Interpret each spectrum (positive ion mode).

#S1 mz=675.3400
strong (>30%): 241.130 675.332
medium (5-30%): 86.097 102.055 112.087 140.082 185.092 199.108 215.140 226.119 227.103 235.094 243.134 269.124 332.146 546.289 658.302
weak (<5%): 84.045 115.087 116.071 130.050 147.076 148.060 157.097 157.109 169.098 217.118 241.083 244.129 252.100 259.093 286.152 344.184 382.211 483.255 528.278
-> Fragments with one fitting formula: 157.097 C7H13N2O2+, 140.082 C6H10N3O+, 130.050 C5H8NO3+, 116.071 C5H10NO2+, 115.087 C5H11N2O+, 112.087 C5H10N3+, 102.055 C4H8NO2+, 86.097 C5H12N+, 84.045 C4H6NO+. Often a marker: 86.097 (leucine or isoleucine immonium); isomers are possible. No formula scored well. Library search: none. tR 0.7 min.

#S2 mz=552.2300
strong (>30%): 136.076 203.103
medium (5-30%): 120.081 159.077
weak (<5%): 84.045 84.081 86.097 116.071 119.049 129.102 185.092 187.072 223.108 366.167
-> Tentatively CC(NC(=O)C(N)CC(=O)O)C(=O)NC(Cc1ccc(O)cc1)C(=O)N1CCCC1C(=O)NC(CO)C(=O)O or a related isomer (C24H33N5O10, [M+H]+). Confidence 0.53. tR 0.7 min.
Fragment ions: 120.081 = C8H10N+; 136.076 = C8H10NO+; 159.077 = C6H11N2O3+; 203.103 = C8H15N2O4+; 223.108 = C11H15N2O3+; 366.167 = C17H24N3O6+
Structure candidates for C24H33N5O10 [M+H]+, most likely first: CC(NC(=O)C(N)CC(=O)O)C(=O)NC(Cc1ccc(O)cc1)C(=O)N1CCCC1C(=O)NC(CO)C(=O)O 0.53; something else 0.47

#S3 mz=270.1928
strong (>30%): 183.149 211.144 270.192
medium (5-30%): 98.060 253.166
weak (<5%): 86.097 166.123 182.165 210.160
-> Tentatively cyclo(L-Leu-Arg), CC(C)CC1NC(=O)C(CCCNC(=N)N)NC1=O or a related isomer (C12H23N5O2, [M+H]+). Confidence 0.51. tR 0.7 min.
Fragment ions: 98.060 = C5H8NO+; 183.149 = C10H19N2O+ loss of C2H5N3O; 211.144 = C11H19N2O2+ loss of CH5N3; 253.166 = C12H21N4O2+ loss of NH3; 270.192 = C12H24N5O2+ precursor
Structure candidates for C12H23N5O2 [M+H]+, most likely first: cyclo(L-Leu-Arg), CC(C)CC1NC(=O)C(CCCNC(=N)N)NC1=O 0.36; CCC(C)C1NC(=O)C(CCCNC(=N)N)NC1=O (in silico) 0.08; something else 0.56

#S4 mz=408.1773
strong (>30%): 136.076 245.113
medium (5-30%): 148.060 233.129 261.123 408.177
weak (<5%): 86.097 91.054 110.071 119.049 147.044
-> [M+H]+ of C19H25N3O7; probably Tyr-Pro-Glu, NC(Cc1ccc(O)cc1)C(=O)N1CCCC1C(=O)NC(CCC(=O)O)C(=O)O or a near isomer. Confidence 0.77. tR 0.9 min.
Fragment ions: 136.076 = C8H10NO+; 148.060 = C5H10NO4+; 233.129 = C13H17N2O2+; 245.113 = C10H17N2O5+; 261.123 = C14H17N2O3+; 408.177 = C19H26N3O7+ precursor
Structure candidates for C19H25N3O7 [M+H]+, most likely first: Tyr-Pro-Glu, NC(Cc1ccc(O)cc1)C(=O)N1CCCC1C(=O)NC(CCC(=O)O)C(=O)O 0.77; something else 0.23

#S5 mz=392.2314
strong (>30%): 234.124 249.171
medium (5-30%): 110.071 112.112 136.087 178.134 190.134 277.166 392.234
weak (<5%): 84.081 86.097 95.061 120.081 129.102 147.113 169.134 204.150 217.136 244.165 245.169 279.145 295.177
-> Fragments with one fitting formula: 136.087 C7H10N3+, 112.112 C7H14N+, 110.071 C5H8N3+. Often a marker: 110.071 (histidine immonium); isomers are possible. No formula scored well. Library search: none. tR 1.1 min.

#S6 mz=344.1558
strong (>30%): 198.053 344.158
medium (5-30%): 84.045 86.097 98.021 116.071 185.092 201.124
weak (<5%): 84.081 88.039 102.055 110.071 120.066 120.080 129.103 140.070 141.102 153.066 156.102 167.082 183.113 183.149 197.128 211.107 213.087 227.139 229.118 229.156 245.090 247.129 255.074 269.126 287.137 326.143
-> Fragments with one fitting formula: 153.066 C7H9N2O2+, 141.102 C7H13N2O+, 129.103 C6H13N2O+, 120.080 C8H10N+, 120.066 C4H10NO3+, 116.071 C5H10NO2+, 102.055 C4H8NO2+, 86.097 C5H12N+, 84.081 C5H10N+, 84.045 C4H6NO+. Often a marker: 86.097 (leucine or isoleucine immonium), 84.045 (glutamate or glutamine fragment); isomers are possible. Formula candidates: C13H22N5O6+, score 0.28. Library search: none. tR 1.4 min.

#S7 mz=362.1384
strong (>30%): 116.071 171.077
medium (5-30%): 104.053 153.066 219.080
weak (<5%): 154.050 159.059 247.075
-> Tentatively Asp-Met-Pro, CSCCC(NC(=O)C(N)CC(=O)O)C(=O)N1CCCC1C(=O)O or a related isomer (C14H23N3O6S, [M+H]+). Confidence 0.53. tR 1.5 min.
Fragment ions: 104.053 = C4H10NS+; 116.071 = C5H10NO2+; 153.066 = C7H9N2O2+; 171.077 = C7H11N2O3+; 219.080 = C8H15N2O3S+; 247.075 = C9H15N2O4S+
Structure candidates for C14H23N3O6S [M+H]+, most likely first: Asp-Met-Pro, CSCCC(NC(=O)C(N)CC(=O)O)C(=O)N1CCCC1C(=O)O 0.41; Met-Asp-Pro, CSCCC(N)C(=O)NC(CC(=O)O)C(=O)N1CCCC1C(=O)O 0.04; something else 0.55

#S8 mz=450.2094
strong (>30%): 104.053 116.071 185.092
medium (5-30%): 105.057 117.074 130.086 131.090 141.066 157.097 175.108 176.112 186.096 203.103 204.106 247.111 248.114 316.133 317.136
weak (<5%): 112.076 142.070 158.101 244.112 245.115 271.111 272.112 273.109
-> Best ion formula, uncertain: C18H33N4O7S+. The selected precursor is its M+1 isotope peak. Confidence 0.73. tR 1.6 min.

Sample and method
Organism: Bacillus cereus
Instrument: Q Exactive
Preparation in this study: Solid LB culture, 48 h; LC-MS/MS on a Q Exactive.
Run details: genotype: wild type; strain: AH187; medium: LB agar; time: 48 h
Project: Baccereus
MassIVE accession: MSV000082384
